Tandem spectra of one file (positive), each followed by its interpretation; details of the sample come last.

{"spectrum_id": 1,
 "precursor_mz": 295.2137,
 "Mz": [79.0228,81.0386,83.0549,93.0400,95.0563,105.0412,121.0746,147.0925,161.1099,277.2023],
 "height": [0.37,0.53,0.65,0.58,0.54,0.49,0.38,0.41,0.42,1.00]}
Precursor loses H2O to 277.2023. Observed at 247 s.

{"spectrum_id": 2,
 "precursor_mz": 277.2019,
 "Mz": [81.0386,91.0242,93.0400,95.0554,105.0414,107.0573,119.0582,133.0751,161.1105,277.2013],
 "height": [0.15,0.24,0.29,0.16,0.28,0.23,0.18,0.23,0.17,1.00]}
Fragments with one fitting formula: 133.0751 C8H9N2+. Observed at 247 s.

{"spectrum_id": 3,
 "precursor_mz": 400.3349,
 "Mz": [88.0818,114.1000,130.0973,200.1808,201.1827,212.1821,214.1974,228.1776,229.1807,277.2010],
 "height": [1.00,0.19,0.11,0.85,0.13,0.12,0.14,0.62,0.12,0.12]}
Fragments with one fitting formula: 130.0973 C5H12N3O+. Observed at 248 s.

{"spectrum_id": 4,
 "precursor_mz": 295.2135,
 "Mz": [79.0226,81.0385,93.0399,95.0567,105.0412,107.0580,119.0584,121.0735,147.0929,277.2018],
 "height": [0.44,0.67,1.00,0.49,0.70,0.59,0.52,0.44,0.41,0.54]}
Precursor loses H2O to 277.2018. Observed at 248 s.

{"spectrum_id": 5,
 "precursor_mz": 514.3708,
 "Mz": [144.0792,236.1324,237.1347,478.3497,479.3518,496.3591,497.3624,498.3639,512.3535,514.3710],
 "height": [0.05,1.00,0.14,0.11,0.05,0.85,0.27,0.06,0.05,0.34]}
Precursor loses H2O to 496.3591, 2 H2O to 478.3497. Observed at 254 s.

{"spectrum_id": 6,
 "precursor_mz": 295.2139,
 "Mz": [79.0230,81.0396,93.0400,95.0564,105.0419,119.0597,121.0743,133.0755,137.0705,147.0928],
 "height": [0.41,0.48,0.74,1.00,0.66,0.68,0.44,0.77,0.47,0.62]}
Fragments with one fitting formula: 133.0755 C8H9N2+, 119.0597 C7H7N2+. Observed at 254 s.

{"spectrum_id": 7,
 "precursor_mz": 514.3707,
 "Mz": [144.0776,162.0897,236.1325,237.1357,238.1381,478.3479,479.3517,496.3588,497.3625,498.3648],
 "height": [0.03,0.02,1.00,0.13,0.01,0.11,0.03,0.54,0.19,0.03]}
Precursor loses H2O to 496.3588, 2 H2O to 478.3479. Observed at 256 s.

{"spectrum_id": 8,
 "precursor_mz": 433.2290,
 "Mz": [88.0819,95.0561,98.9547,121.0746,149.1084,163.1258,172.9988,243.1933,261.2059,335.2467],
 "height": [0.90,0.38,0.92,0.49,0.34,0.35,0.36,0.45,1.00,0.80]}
Unassigned. Observed at 257 s.

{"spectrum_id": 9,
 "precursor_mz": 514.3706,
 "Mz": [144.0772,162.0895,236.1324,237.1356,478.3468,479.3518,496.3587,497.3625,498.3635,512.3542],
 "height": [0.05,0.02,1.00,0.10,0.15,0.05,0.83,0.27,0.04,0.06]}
Precursor loses H2O to 496.3587, 2 H2O to 478.3468. Observed at 258 s.

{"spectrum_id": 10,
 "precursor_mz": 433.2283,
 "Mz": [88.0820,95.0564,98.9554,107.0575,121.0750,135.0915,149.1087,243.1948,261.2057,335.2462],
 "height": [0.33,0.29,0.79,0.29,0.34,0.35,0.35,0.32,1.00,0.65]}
Fragments with one fitting formula: 135.0915 C8H11N2+. Observed at 258 s.

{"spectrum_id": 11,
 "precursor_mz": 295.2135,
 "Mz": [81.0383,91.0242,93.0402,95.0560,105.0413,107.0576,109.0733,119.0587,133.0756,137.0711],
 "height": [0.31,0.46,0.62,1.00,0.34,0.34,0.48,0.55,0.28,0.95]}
Fragments with one fitting formula: 137.0711 C7H9N2O+, 133.0756 C8H9N2+. Observed at 261 s.

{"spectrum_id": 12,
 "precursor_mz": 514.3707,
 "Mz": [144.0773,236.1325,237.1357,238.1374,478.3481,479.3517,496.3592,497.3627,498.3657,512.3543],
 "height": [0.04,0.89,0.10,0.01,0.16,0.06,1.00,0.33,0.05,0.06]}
Precursor loses H2O to 496.3592, 2 H2O to 478.3481. Observed at 262 s.

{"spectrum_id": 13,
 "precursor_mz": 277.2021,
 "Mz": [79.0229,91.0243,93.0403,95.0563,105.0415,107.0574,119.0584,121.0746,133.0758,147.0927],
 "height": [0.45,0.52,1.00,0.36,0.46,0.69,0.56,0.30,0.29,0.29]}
Fragments with one fitting formula: 133.0758 C8H9N2+. Observed at 263 s.

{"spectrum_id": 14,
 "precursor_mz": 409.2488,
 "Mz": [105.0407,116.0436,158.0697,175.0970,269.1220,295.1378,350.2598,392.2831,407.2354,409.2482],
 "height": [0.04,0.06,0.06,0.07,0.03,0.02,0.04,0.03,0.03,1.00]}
Ion formula probably C25H33N2O3+. A better scan would help confirm this. Observed at 265 s.

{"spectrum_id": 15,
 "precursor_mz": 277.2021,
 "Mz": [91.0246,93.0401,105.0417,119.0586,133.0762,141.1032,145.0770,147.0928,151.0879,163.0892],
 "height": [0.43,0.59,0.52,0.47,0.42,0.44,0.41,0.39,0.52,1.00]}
Fragments with one fitting formula: 133.0762 C8H9N2+. Observed at 271 s.

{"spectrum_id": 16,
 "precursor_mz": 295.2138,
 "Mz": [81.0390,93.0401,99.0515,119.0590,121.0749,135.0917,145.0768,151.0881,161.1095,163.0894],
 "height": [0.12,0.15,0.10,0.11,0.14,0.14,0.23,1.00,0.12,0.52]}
Fragments with one fitting formula: 135.0917 C8H11N2+. Observed at 271 s.

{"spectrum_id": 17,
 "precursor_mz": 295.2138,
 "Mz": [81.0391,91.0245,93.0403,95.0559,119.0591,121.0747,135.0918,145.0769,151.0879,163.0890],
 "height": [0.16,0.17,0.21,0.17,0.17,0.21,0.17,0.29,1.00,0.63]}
Fragments with one fitting formula: 135.0918 C8H11N2+. Observed at 272 s.

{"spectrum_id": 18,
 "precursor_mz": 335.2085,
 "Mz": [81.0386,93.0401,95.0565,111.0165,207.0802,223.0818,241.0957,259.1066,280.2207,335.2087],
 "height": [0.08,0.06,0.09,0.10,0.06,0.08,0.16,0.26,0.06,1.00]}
Not annotated. Observed at 273 s.

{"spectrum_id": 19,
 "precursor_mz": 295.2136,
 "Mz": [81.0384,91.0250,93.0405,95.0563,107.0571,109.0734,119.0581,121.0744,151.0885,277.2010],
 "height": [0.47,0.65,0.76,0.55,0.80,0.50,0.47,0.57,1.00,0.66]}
Unassigned. Observed at 274 s.

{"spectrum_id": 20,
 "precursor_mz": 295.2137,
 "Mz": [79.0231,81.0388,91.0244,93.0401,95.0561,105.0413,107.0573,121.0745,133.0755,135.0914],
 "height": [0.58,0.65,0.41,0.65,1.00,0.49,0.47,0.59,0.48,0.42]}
Fragments with one fitting formula: 135.0914 C8H11N2+, 133.0755 C8H9N2+. Observed at 276 s.

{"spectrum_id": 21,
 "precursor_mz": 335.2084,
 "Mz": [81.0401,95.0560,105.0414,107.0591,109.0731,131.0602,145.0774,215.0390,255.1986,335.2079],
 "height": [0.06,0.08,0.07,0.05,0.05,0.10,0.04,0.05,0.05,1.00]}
Fragments with one fitting formula: 131.0602 C8H7N2+. Observed at 277 s.

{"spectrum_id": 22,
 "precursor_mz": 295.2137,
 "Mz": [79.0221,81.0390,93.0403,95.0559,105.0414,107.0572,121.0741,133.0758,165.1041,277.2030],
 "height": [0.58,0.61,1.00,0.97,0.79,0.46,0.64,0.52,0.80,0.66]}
Precursor loses H2O to 277.2030. Fragments with one fitting formula: 133.0758 C8H9N2+. Observed at 277 s.

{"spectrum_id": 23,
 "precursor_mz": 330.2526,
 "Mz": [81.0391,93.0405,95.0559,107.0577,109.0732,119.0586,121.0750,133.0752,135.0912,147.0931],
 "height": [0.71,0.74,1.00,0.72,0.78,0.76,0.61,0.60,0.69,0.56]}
Fragments with one fitting formula: 135.0912 C8H11N2+, 133.0752 C8H9N2+. Observed at 278 s.

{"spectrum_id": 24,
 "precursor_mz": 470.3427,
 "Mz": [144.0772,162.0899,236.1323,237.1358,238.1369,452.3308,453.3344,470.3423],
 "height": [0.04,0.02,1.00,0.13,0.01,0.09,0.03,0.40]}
Formula candidates: C25H48N3O3S+, score 0.20. Observed at 279 s.

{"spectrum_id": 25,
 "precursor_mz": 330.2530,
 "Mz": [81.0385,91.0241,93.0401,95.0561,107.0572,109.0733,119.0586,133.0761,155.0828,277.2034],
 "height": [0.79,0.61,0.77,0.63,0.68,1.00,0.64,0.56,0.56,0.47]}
Fragments with one fitting formula: 133.0761 C8H9N2+. Observed at 280 s.

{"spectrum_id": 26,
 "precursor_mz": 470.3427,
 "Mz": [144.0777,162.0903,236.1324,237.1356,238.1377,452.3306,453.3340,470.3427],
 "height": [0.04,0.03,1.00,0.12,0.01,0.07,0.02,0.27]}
Formula candidates: C25H48N3O3S+, score 0.19. Observed at 280 s.

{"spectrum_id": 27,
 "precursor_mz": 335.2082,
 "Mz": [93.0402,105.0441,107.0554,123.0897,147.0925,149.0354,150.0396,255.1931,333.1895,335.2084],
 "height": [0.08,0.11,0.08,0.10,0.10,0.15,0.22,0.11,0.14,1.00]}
Fragments with one fitting formula: 105.0441 C6H5N2+. Observed at 282 s.

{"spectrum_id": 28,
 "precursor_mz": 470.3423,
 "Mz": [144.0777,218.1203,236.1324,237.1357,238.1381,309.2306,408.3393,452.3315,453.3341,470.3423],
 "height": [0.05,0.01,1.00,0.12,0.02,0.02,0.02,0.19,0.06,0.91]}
Precursor loses H2O to 452.3315. Formula candidates: C25H48N3O3S+, score 0.18. Observed at 282 s.

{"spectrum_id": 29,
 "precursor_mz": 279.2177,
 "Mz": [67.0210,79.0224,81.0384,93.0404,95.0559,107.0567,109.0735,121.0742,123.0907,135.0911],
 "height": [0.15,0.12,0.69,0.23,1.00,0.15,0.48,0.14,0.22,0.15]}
Fragments with one fitting formula: 135.0911 C8H11N2+. Observed at 290 s.

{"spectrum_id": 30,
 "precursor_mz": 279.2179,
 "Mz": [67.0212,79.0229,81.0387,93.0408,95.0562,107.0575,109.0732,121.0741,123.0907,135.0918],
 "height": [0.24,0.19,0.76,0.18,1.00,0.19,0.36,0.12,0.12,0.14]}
Fragments with one fitting formula: 135.0918 C8H11N2+. Observed at 291 s.

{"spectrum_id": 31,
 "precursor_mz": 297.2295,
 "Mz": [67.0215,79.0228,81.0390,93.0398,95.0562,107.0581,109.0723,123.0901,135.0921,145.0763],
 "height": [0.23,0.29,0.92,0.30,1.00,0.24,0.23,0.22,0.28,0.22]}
Fragments with one fitting formula: 135.0921 C8H11N2+. Observed at 292 s.

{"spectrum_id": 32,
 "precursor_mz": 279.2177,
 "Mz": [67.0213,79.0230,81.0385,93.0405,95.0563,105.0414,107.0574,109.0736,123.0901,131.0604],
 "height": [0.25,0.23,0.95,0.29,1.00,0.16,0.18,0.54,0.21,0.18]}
Unassigned. Observed at 295 s.

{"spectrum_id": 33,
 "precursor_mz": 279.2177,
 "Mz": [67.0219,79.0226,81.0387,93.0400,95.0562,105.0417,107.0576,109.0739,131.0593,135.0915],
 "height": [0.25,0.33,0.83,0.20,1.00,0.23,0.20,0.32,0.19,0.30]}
Fragments with one fitting formula: 135.0915 C8H11N2+. Observed at 298 s.

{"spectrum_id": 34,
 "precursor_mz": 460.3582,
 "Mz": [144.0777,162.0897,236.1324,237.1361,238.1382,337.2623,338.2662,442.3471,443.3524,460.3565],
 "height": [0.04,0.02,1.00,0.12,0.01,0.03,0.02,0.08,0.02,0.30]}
Formula candidates: C25H51NO4P+, score 0.49. Observed at 299 s.

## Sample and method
Source given for the study: Several mushrooms species
Instrument: impact HD
Material: mushroom fruiting body tissue
Setting: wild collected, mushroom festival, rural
Extract: methanol
Title: Mount Pisgah Mushrooms 2019 Samples
